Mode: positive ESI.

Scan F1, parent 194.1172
- Mz:58.066 h:189 ann:C3H8N+
- Mz:68.943 h:10
- Mz:70.942 h:8
- Mz:70.958 h:8
- Mz:71.929 h:8
- Mz:71.940 h:8
- Mz:107.049 h:35 ann:C7H7O+
- Mz:111.968 h:62
- Mz:111.984 h:11
- Mz:112.967 h:27
- Mz:129.979 h:33
- Mz:130.966 h:55
- Mz:130.976 h:17
- Mz:135.044 h:687 ann:C8H7O2+
- Mz:136.048 h:40
- Mz:148.977 h:120
- Mz:149.060 h:7
- Mz:194.117 h:999 ann:C11H16NO2+ precursor
Result: [M]+ of C11H16NO2; best candidate, uncertain: (4-carboxyphenyl)methyl-trimethylazanium, C[N+](C)(C)Cc1ccc(C(=O)O)cc1. Confidence 0.53. RT = 8.7 min.
Candidates for C11H16NO2 [M]+, with the chance of each: (4-carboxyphenyl)methyl-trimethylazanium, C[N+](C)(C)Cc1ccc(C(=O)O)cc1 53%; none of these 47%

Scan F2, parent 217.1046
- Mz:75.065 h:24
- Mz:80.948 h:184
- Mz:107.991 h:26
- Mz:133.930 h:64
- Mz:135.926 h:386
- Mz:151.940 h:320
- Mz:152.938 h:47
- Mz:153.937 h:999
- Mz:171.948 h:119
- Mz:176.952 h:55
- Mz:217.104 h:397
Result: Reads as inorganic or metal-containing ion. Confidence 0.80. RT = 8.9 min

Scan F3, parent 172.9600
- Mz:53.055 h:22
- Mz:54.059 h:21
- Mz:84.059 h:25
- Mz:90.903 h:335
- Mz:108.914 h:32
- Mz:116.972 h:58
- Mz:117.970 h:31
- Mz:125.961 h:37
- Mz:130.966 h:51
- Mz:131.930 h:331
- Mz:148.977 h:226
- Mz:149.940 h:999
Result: Reads as inorganic or metal-containing ion. Confidence 0.80. RT = 8.9 min

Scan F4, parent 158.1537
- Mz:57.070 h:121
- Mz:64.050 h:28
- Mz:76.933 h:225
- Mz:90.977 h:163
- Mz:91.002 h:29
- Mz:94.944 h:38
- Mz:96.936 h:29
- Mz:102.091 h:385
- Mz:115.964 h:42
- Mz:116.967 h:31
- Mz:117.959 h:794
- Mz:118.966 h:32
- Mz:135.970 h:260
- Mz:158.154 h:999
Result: Ion C9H20NO+, likely [M+H]+ of C9H19NO; structure open. RT = 8.9 min

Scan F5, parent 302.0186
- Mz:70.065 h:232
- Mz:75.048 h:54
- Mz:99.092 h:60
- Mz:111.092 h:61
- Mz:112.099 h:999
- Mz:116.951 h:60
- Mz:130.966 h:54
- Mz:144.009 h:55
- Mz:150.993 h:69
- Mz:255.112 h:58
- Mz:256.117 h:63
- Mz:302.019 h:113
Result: Small ions: 99.092 C5H11N2+, 70.065 C4H8N+. Possible markers: 70.065 (proline immonium). RT = 8.9 min

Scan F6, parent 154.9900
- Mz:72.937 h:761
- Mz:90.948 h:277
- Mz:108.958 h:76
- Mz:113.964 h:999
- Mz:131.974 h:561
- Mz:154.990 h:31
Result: Reads as inorganic or metal-containing ion. Confidence 0.80. RT = 8.9 min

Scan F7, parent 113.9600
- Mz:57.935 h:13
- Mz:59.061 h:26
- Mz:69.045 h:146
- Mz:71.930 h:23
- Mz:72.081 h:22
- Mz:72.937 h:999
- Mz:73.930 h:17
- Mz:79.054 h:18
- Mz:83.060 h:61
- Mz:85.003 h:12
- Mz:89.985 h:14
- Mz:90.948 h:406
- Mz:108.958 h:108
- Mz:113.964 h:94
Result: Reads as inorganic or metal-containing ion. Confidence 0.80. RT = 8.9 min

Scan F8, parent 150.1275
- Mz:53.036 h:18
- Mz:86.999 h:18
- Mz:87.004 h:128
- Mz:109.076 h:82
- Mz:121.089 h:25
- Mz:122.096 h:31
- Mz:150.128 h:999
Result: Tentative composition C10H16N+. This scan alone may not settle the call. RT = 8.8 min

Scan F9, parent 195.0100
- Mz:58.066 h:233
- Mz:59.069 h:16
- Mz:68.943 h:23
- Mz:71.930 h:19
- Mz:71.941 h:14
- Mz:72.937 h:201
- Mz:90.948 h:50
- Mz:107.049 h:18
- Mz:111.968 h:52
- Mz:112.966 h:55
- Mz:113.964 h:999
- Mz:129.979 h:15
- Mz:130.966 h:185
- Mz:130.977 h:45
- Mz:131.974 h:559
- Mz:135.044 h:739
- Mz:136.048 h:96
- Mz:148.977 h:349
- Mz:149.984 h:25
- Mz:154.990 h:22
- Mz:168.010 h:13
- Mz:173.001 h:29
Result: Reads as inorganic or metal-containing ion. Confidence 0.80. RT = 9.0 min

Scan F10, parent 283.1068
- Mz:206.787 h:40
- Mz:208.885 h:39
- Mz:213.103 h:164 ann:C13H13N2O+
- Mz:226.074 h:373 ann:C13H10N2O2+•
- Mz:227.078 h:39
- Mz:227.118 h:77 ann:C14H15N2O+
- Mz:229.097 h:40 ann:C13H13N2O2+
- Mz:231.900 h:66
- Mz:232.843 h:35
- Mz:236.877 h:36
- Mz:240.089 h:161 ann:C14H12N2O2+•
- Mz:241.097 h:999 ann:C14H13N2O2+
- Mz:242.105 h:40
- Mz:255.112 h:165 ann:C15H15N2O2+
- Mz:283.107 h:528 ann:C16H15N2O3+ precursor
Result: Ion C16H15N2O3+, likely [M+H]+ of C16H14N2O3; structure open. This scan alone may not settle the call. Confidence 0.71. RT = 8.8 min

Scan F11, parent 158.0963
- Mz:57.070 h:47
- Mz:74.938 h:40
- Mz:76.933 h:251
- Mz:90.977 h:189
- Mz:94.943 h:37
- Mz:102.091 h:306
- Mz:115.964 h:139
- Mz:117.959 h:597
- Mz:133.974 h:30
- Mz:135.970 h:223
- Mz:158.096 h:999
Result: Reads as inorganic or metal-containing ion. Confidence 0.80. RT = 8.9 min

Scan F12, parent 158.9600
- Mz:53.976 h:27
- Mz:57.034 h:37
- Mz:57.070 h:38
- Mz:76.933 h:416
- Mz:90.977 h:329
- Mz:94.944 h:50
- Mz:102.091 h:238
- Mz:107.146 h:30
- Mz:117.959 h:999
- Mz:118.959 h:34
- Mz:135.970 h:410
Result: Reads as inorganic or metal-containing ion. Confidence 0.80. RT = 8.7 min

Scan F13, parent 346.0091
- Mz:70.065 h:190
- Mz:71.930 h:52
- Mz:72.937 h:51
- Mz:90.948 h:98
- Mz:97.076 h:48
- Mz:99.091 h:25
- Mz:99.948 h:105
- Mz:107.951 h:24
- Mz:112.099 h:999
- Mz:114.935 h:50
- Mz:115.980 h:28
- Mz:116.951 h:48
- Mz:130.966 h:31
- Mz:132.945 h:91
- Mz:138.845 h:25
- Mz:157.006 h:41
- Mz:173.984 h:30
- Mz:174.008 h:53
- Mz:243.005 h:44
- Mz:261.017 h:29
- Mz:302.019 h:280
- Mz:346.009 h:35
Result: Neutral losses: CO2 to 302.019. Small ions: 70.065 C4H8N+. Possible markers: 70.065 (proline immonium). RT = 8.7 min

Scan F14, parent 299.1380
- Mz:80.948 h:28
- Mz:91.114 h:22
- Mz:99.995 h:22
- Mz:194.940 h:22
- Mz:197.106 h:21 ann:C13H13N2+
- Mz:198.115 h:23 ann:C13H14N2+•
- Mz:203.173 h:26
- Mz:211.123 h:45 ann:C14H15N2+
- Mz:212.130 h:101 ann:C14H16N2+•
- Mz:225.103 h:94 ann:C14H13N2O+
- Mz:239.118 h:28 ann:C15H15N2O+
- Mz:240.126 h:33 ann:C15H16N2O+•
- Mz:257.129 h:29 ann:C15H17N2O2+
- Mz:270.226 h:22
- Mz:271.144 h:145 ann:C16H19N2O2+
- Mz:284.114 h:46
- Mz:299.139 h:999 ann:C17H19N2O3+ precursor
Result: Tentative composition C17H19N2O3+. This scan alone may not settle the call. Confidence 0.79. RT = 8.8 min

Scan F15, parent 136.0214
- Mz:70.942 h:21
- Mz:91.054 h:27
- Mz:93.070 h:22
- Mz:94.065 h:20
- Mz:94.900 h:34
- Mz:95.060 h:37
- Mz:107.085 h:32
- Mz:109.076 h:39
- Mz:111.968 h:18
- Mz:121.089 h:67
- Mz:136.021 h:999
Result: Tentative composition C7H6NS+. RT = 8.6 min

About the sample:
Sample origin: Homo sapiens
Mass spectrometer: Q Exactive
Sampling clock time: 5:20
Method: C18 positive mode Q Exactive
Material: blood plasma
Extract: methanol-water (4:1)
Clinical group: sleep deprivation
Time: Visit1
Study: ONR Primary - Human-Plasma
Keywords: GNPS, metabolomics, sleep, humans
MassIVE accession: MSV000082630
